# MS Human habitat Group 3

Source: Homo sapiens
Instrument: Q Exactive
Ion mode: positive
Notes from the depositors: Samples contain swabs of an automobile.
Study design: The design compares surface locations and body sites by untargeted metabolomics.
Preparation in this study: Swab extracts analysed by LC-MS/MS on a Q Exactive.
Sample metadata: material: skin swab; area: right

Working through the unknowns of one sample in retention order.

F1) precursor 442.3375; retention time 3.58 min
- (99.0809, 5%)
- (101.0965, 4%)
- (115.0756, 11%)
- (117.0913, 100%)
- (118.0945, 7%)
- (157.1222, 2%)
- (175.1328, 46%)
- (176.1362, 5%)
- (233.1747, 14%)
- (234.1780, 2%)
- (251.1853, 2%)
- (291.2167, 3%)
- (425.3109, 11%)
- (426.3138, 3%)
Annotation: Likely PPG (7), CC(O)COC(C)COC(C)COC(C)COC(C)COC(C)COC(C)CO (C21H44O8, [M+NH4]+). (p = 0.76).
Fragment ions: 99.0809: C6H11O+; 115.0756: C6H11O2+; 117.0913: C6H13O2+; 175.1328: C9H19O3+; 233.1747: C12H25O4+; 425.3109: C21H45O8+ (loss of NH3)
Ranked candidates for C21H44O8 [M+NH4]+: PPG (7), CC(O)COC(C)COC(C)COC(C)COC(C)COC(C)COC(C)CO (0.76); CC(O)COCC(C)OCC(C)OCC(C)OCC(C)OCC(C)OCC(C)O (0.04); not listed (0.20)

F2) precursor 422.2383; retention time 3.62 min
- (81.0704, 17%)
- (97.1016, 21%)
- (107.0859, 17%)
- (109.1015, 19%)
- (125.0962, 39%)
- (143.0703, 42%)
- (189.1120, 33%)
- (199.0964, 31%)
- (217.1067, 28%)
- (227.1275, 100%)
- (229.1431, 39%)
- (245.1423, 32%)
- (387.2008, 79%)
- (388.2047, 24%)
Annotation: Tentative composition C19H36NO9+.
Fragment ions: 81.0704: C6H9+; 97.1016: C7H13+; 107.0859: C8H11+; 109.1015: C8H13+; 125.0962: C8H13O+; 143.0703: C7H11O3+; 189.1120: C9H17O4+; 199.0964: C10H15O4+; 217.1067: C10H17O5+; 227.1275: C12H19O4+; 229.1431: C12H21O4+; 387.2008: C19H31O8+ (loss of H2O + NH3)

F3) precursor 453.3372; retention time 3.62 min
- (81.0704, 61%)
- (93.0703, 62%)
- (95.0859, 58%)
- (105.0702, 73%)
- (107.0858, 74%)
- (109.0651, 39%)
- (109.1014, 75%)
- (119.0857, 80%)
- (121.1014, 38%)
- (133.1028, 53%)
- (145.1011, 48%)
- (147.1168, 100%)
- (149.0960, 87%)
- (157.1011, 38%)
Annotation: Likely formula C30H44O3 ([M+H]+, ion C30H45O3+). (p = 0.84).
Fragment ions: 81.0704: C6H9+; 93.0703: C7H9+; 95.0859: C7H11+; 105.0702: C8H9+; 107.0858: C8H11+; 109.0651: C7H9O+; 109.1014: C8H13+; 119.0857: C9H11+; 121.1014: C9H13+; 145.1011: C11H13+; 147.1168: C11H15+; 149.0960: C10H13O+; 157.1011: C12H13+

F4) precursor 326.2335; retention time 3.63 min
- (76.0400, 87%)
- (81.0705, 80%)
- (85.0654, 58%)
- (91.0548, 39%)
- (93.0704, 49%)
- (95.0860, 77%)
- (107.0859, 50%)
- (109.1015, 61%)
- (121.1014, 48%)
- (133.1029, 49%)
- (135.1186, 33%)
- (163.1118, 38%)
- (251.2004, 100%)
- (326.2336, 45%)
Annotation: A weak lead: FA 16:2;O amide of glycine, C18H31NO4, [M+H]+. (p = 0.69).
Fragment ions: 76.0400: C2H6NO2+; 81.0705: C6H9+; 85.0654: C5H9O+; 91.0548: C7H7+; 93.0704: C7H9+; 95.0860: C7H11+; 107.0859: C8H11+; 109.1015: C8H13+; 121.1014: C9H13+; 163.1118: C11H15O+; 251.2004: C16H27O2+ (loss of C2H5NO2); 326.2336: precursor

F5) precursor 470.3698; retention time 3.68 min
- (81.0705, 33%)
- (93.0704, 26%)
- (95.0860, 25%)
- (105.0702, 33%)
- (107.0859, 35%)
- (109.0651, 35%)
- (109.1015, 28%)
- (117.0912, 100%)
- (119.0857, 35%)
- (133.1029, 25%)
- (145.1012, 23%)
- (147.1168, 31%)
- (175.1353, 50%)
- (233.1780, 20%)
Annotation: Tentative composition C23H52NO8+. A better scan would help confirm this. (p = 0.73).
Fragment ions: 81.0705: C6H9+; 93.0704: C7H9+; 95.0860: C7H11+; 105.0702: C8H9+; 107.0859: C8H11+; 109.0651: C7H9O+; 109.1015: C8H13+; 117.0912: C6H13O2+; 119.0857: C9H11+; 145.1012: C11H13+; 147.1168: C11H15+; 175.1353: C12H17N+•; 233.1780: C15H23NO+•

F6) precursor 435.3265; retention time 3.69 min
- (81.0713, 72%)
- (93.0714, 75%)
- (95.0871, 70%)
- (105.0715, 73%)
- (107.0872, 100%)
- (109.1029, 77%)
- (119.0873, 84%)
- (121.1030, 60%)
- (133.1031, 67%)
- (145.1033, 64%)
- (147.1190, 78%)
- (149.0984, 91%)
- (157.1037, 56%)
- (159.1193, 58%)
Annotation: Ion formula C30H43O2+; adduct and structure open. A better scan would help confirm this. Some main peaks are unassigned, so the spectrum may be mixed.

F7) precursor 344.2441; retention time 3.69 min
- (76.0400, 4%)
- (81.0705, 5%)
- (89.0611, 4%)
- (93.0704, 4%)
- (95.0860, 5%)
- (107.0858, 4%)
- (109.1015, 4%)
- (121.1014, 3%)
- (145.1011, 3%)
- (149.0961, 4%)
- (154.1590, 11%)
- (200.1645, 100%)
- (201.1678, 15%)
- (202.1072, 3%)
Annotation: Tentative composition C18H34NO5+. A better scan would help confirm this. (p = 0.89).
Fragment ions: 81.0705: C6H9+; 93.0704: C7H9+; 95.0860: C7H11+; 107.0858: C8H11+; 109.1015: C8H13+; 154.1590: C10H20N+; 200.1645: C11H22NO2+

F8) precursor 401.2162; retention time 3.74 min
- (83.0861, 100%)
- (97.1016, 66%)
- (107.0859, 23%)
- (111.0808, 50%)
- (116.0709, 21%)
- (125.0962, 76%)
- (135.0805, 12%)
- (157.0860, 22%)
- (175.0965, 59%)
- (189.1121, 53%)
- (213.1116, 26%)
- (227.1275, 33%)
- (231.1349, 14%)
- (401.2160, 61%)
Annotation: Tentative composition C20H33O8+. (p = 0.70).
Fragment ions: 83.0861: C6H11+; 97.1016: C7H13+; 107.0859: C8H11+; 111.0808: C7H11O+; 125.0962: C8H13O+; 135.0805: C9H11O+; 157.0860: C8H13O3+; 175.0965: C8H15O4+; 189.1121: C9H17O4+; 213.1116: C11H17O4+; 227.1275: C12H19O4+; 401.2160: precursor

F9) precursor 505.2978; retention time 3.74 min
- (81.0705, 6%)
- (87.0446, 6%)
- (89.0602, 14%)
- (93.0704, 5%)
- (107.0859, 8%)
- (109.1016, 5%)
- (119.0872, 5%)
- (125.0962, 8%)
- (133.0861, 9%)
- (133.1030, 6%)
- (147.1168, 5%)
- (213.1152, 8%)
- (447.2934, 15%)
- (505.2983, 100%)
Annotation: Likely formula C23H46O10 ([M+Na]+, ion C23H46NaO10+). This ion alone may not settle the call. (p = 0.81).
Fragment ions: 81.0705: C6H9+; 87.0446: C4H7O2+; 89.0602: C4H9O2+; 93.0704: C7H9+; 107.0859: C8H11+; 109.1016: C8H13+; 125.0962: C8H13O+; 147.1168: C11H15+; 447.2934: C21H44NaO8+ (loss of C2H2O2); 505.2983: precursor

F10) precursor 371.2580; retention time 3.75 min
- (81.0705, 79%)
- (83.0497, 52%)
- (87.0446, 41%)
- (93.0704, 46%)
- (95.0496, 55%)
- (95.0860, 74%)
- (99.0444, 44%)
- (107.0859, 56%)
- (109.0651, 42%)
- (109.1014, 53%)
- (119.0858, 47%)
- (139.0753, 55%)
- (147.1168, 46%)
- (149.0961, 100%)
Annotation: Likely formula C24H34O3 ([M+H]+, ion C24H35O3+). (p = 0.77).
Fragment ions: 81.0705: C6H9+; 83.0497: C5H7O+; 87.0446: C4H7O2+; 93.0704: C7H9+; 95.0496: C6H7O+; 95.0860: C7H11+; 99.0444: C5H7O2+; 107.0859: C8H11+; 109.0651: C7H9O+; 109.1014: C8H13+; 119.0858: C9H11+; 139.0753: C8H11O2+; 147.1168: C11H15+; 149.0961: C10H13O+

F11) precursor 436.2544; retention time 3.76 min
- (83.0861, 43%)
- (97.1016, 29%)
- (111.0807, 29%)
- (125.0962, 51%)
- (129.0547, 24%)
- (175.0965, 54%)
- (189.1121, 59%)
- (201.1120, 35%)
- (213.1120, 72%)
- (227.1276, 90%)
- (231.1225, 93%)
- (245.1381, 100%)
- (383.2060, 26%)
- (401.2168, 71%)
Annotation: Tentative composition C20H38NO9+.
Fragment ions: 83.0861: C6H11+; 97.1016: C7H13+; 111.0807: C7H11O+; 125.0962: C8H13O+; 129.0547: C6H9O3+; 175.0965: C8H15O4+; 189.1121: C9H17O4+; 201.1120: C10H17O4+; 213.1120: C11H17O4+; 227.1276: C12H19O4+; 231.1225: C11H19O5+; 245.1381: C12H21O5+; 383.2060: C20H31O7+ (loss of 2 H2O + NH3); 401.2168: C20H33O8+ (loss of H2O + NH3)

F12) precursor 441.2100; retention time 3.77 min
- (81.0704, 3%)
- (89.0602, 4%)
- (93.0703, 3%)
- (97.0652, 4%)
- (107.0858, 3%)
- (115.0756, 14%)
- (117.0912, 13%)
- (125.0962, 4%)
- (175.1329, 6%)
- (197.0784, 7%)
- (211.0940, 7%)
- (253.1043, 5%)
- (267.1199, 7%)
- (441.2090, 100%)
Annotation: Tentative composition C20H34NaO9+.
Fragment ions: 81.0704: C6H9+; 89.0602: C4H9O2+; 93.0703: C7H9+; 97.0652: C6H9O+; 107.0858: C8H11+; 115.0756: C6H11O2+; 117.0912: C6H13O2+; 125.0962: C8H13O+; 175.1329: C9H19O3+; 197.0784: C8H14NaO4+; 211.0940: C9H16NaO4+; 253.1043: C11H18NaO5+; 267.1199: C12H20NaO5+; 441.2090: precursor

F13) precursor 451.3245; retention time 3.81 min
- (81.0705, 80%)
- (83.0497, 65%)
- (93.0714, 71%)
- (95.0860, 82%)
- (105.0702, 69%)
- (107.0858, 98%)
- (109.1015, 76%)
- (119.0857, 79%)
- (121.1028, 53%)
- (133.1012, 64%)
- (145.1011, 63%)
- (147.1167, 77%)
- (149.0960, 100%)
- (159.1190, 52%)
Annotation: Fragments with one fitting formula: 147.1167 C11H15+, 145.1011 C11H13+, 119.0857 C9H11+, 109.1015 C8H13+, 107.0858 C8H11+, 105.0702 C8H9+, 95.0860 C7H11+, 83.0497 C5H7O+, 81.0705 C6H9+.

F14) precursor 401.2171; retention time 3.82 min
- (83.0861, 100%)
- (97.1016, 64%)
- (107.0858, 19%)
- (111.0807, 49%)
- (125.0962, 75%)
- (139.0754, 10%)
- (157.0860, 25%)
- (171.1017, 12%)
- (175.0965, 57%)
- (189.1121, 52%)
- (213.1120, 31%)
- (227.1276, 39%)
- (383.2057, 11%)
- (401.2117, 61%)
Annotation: Ranked ion formulas (unconfirmed): C20H33O8+, score 0.86. Top candidate: [M+H]+ of C20H32O8. If C20H33O8+: peaks explained: 383.2057 C20H31O7+, 227.1276 C12H19O4+, 213.1120 C11H17O4+, 189.1121 C9H17O4+, 175.0965 C8H15O4+, 171.1017 C9H15O3+, 157.0860 C8H13O3+, 139.0754 C8H11O2+, 125.0962 C8H13O+, 111.0807 C7H11O+, 107.0858 C8H11+, 97.1016 C7H13+, 83.0861 C6H11+.

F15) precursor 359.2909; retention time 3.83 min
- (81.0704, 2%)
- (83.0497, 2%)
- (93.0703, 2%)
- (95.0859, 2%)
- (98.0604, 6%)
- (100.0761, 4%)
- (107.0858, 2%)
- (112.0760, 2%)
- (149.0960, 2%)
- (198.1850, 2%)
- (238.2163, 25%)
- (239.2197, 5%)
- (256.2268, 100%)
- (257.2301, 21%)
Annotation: Fragments with one fitting formula: 98.0604 C5H8NO+. Ranked ion formulas (unconfirmed): C19H39N2O4+, score 0.33. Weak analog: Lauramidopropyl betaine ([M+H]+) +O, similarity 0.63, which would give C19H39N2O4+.

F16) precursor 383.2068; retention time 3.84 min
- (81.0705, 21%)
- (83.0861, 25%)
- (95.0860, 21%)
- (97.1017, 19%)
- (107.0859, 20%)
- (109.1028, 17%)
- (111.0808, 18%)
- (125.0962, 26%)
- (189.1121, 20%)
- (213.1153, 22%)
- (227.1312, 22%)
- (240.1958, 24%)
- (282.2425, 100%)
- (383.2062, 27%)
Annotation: Tentative composition C20H31O7+. This ion alone may not settle the call.

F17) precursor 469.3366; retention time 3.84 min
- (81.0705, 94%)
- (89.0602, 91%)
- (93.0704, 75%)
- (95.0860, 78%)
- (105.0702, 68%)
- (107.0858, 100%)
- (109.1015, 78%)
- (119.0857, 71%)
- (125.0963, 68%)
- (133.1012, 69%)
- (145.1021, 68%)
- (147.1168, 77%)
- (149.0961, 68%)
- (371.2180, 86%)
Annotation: Ranked ion formulas (unconfirmed): C23H49O9+, score 0.51. Top candidate: [M+H]+ of C23H48O9. If C23H49O9+: fragments: 149.0961 C10H13O+, 147.1168 C11H15+, 145.1021 C11H13+, 125.0963 C8H13O+, 119.0857 C9H11+, 109.1015 C8H13+, 107.0858 C8H11+, 105.0702 C8H9+, 95.0860 C7H11+, 93.0704 C7H9+, 89.0602 C4H9O2+, 81.0705 C6H9+.

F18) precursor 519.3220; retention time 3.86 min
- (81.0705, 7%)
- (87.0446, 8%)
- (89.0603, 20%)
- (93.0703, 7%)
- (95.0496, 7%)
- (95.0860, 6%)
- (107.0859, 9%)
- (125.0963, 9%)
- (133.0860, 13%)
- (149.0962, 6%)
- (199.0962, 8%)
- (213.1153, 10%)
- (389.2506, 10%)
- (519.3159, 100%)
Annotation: Fragments with one fitting formula: 107.0859 C8H11+, 95.0860 C7H11+, 95.0496 C6H7O+, 93.0703 C7H9+, 89.0603 C4H9O2+, 87.0446 C4H7O2+, 81.0705 C6H9+.

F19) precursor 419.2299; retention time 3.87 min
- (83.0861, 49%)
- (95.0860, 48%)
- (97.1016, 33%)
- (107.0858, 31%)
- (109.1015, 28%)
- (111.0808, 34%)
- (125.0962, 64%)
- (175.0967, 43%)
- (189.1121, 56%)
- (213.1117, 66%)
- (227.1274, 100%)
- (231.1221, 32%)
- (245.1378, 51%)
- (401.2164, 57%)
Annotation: Tentative composition C20H35O9+.
Fragment ions: 83.0861: C6H11+; 95.0860: C7H11+; 97.1016: C7H13+; 107.0858: C8H11+; 109.1015: C8H13+; 111.0808: C7H11O+; 125.0962: C8H13O+; 175.0967: C8H15O4+; 189.1121: C9H17O4+; 213.1117: C11H17O4+; 227.1274: C12H19O4+; 231.1221: C11H19O5+; 245.1378: C12H21O5+; 401.2164: C20H33O8+ (loss of H2O)

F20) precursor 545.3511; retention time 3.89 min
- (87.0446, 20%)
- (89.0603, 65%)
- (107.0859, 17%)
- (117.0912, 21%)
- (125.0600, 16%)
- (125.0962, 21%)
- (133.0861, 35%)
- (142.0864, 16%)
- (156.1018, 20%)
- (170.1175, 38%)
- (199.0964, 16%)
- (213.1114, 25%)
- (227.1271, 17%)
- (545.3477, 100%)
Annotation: Fragments with one fitting formula: 125.0600 C7H9O2+, 117.0912 C6H13O2+, 107.0859 C8H11+, 89.0603 C4H9O2+, 87.0446 C4H7O2+.

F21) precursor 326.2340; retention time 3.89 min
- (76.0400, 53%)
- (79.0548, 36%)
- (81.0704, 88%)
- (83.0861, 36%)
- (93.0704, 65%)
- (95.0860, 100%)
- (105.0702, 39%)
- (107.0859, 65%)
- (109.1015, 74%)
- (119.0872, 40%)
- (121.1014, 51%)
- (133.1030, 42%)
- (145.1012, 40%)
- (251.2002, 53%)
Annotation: Fragments with one fitting formula: 121.1014 C9H13+, 109.1015 C8H13+, 107.0859 C8H11+, 105.0702 C8H9+, 95.0860 C7H11+, 93.0704 C7H9+, 83.0861 C6H11+, 81.0704 C6H9+, 79.0548 C6H7+, 76.0400 C2H6NO2+. Ranked ion formulas (unconfirmed): C18H32NO4+, score 0.22.

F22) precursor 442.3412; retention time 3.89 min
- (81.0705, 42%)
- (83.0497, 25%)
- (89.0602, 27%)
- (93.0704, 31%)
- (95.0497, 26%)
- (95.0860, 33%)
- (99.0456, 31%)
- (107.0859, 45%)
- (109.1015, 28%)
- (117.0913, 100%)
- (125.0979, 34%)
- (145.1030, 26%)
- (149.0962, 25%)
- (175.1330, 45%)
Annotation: Fragments with one fitting formula: 117.0913 C6H13O2+, 109.1015 C8H13+, 107.0859 C8H11+, 95.0860 C7H11+, 95.0497 C6H7O+, 93.0704 C7H9+, 89.0602 C4H9O2+, 83.0497 C5H7O+, 81.0705 C6H9+.

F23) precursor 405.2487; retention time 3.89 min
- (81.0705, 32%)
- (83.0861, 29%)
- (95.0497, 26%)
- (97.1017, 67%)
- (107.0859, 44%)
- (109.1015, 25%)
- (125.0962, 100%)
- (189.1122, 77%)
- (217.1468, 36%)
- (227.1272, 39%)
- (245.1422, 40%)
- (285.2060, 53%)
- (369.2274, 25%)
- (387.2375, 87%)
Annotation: Tentative composition C20H37O8+.
Fragment ions: 81.0705: C6H9+; 83.0861: C6H11+; 95.0497: C6H7O+; 97.1017: C7H13+; 107.0859: C8H11+; 109.1015: C8H13+; 125.0962: C8H13O+; 189.1122: C9H17O4+; 227.1272: C12H19O4+; 285.2060: C16H29O4+; 369.2274: C20H33O6+ (loss of 2 H2O); 387.2375: C20H35O7+ (loss of H2O)

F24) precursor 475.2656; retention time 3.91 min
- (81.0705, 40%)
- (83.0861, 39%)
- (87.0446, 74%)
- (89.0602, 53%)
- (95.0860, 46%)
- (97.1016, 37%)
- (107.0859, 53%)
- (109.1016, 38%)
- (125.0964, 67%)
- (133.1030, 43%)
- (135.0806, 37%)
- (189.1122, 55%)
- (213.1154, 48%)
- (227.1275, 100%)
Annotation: Fragments with one fitting formula: 125.0964 C8H13O+, 109.1016 C8H13+, 107.0859 C8H11+, 97.1016 C7H13+, 95.0860 C7H11+, 89.0602 C4H9O2+, 87.0446 C4H7O2+, 83.0861 C6H11+, 81.0705 C6H9+.

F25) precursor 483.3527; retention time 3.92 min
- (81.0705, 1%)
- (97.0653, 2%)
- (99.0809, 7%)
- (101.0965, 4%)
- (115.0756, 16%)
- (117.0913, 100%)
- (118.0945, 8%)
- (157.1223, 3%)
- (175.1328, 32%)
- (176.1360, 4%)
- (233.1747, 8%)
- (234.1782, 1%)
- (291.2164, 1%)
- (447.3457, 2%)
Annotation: [M+H]+ of C24H50O9; best candidate, uncertain: PPG (8), CC(O)COC(C)COC(C)COC(C)COC(C)COC(C)COC(C)COC(C)CO. (p = 0.63).
Fragment ions: 99.0809: C6H11O+; 101.0965: C6H13O+; 115.0756: C6H11O2+; 117.0913: C6H13O2+; 175.1328: C9H19O3+; 233.1747: C12H25O4+
Ranked candidates for C24H50O9 [M+H]+: PPG (8), CC(O)COC(C)COC(C)COC(C)COC(C)COC(C)COC(C)COC(C)CO (0.63); CC(O)COC(C)COC(C)COC(C)COCC(C)OCC(C)OCC(C)OCC(C)O (0.06); OCCCOCCCOCCCOCCCOCCCOCCCOCCCOCCCO (0.06); not listed (0.25)

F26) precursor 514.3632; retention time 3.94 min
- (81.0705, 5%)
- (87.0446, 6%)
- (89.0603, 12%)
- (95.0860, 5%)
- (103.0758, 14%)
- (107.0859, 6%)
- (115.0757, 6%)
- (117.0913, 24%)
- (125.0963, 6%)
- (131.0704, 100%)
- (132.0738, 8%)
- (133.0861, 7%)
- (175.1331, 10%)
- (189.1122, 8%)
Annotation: Fragments with one fitting formula: 125.0963 C8H13O+, 117.0913 C6H13O2+, 115.0757 C6H11O2+, 107.0859 C8H11+, 103.0758 C5H11O2+, 95.0860 C7H11+, 89.0603 C4H9O2+, 87.0446 C4H7O2+, 81.0705 C6H9+. Ranked ion formulas (unconfirmed): C30H48N3O4+, score 0.18.

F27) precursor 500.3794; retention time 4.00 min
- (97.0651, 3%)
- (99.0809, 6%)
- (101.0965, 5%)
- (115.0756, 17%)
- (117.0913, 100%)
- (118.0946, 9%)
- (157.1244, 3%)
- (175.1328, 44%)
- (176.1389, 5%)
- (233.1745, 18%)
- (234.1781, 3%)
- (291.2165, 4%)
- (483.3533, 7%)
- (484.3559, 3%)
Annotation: Likely PPG (8), CC(O)COC(C)COC(C)COC(C)COC(C)COC(C)COC(C)COC(C)CO (C24H50O9, [M+NH4]+). (p = 0.77).
Fragment ions: 99.0809: C6H11O+; 101.0965: C6H13O+; 115.0756: C6H11O2+; 117.0913: C6H13O2+; 175.1328: C9H19O3+; 233.1745: C12H25O4+; 483.3533: C24H51O9+ (loss of NH3)
Ranked candidates for C24H50O9 [M+NH4]+: PPG (8), CC(O)COC(C)COC(C)COC(C)COC(C)COC(C)COC(C)COC(C)CO (0.77); OCCCOCCCOCCCOCCCOCCCOCCCOCCCOCCCO (0.05); CC(O)COC(C)COC(C)COC(C)COCC(C)OCC(C)OCC(C)OCC(C)O (0.04); not listed (0.14)

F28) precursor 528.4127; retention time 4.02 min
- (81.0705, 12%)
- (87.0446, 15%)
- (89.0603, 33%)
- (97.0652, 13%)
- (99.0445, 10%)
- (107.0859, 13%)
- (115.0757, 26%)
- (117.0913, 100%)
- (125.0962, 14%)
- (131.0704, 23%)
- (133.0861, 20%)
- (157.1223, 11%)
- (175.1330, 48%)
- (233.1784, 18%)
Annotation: Likely formula C26H54O9 ([M+NH4]+, ion C26H58NO9+). A better scan would help confirm this. (p = 0.79).
Fragment ions: 81.0705: C6H9+; 87.0446: C4H7O2+; 89.0603: C4H9O2+; 97.0652: C6H9O+; 99.0445: C5H7O2+; 107.0859: C8H11+; 115.0757: C6H11O2+; 117.0913: C6H13O2+; 125.0962: C8H13O+; 131.0704: C6H11O3+; 157.1223: C9H17O2+; 175.1330: C9H19O3+; 233.1784: C15H23NO+•
Ranked candidates for C26H54O9 [M+NH4]+: CCOCC(C)OCC(C)OCC(C)OCC(C)OCC(C)OCC(C)OCC(C)OCC(C)O (0.19); CCOC(C)COC(C)COC(C)COC(C)COC(C)COC(C)COC(C)COC(C)CO (0.12); not listed (0.69)

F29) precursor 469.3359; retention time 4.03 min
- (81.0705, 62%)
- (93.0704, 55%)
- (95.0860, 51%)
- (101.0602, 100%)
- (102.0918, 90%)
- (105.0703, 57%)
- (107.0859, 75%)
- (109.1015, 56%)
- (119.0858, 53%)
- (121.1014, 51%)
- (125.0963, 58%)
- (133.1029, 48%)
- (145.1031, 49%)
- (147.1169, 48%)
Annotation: Tentative composition C24H45N4O5+. This spectrum alone may not be enough to confirm it. (p = 0.59).
Fragment ions: 81.0705: C6H9+; 93.0704: C7H9+; 95.0860: C7H11+; 101.0602: C5H9O2+; 102.0918: C5H12NO+; 105.0703: C8H9+; 107.0859: C8H11+; 109.1015: C8H13+; 119.0858: C9H11+; 121.1014: C9H13+; 125.0963: C8H13O+; 147.1169: C11H15+
